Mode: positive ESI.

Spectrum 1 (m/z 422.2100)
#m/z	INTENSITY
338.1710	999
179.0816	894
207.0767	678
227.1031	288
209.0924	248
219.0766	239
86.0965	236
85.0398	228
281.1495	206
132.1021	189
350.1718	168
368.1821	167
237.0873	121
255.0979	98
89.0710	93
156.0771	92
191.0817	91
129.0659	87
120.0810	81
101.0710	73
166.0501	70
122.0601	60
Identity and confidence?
Tentative composition C17H32N3O9+. A better scan would help confirm this. (p = 0.72). tR 0.8 min.

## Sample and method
Source: Zea mays
MS platform: Q-Exactive
Study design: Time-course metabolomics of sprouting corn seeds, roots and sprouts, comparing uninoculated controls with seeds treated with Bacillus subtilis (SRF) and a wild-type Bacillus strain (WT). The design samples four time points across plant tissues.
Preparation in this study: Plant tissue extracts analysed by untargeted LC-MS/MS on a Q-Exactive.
Sample: treatment: uninoculated control; time: time point T2; material: seed
Data set: Corn Time Laps II
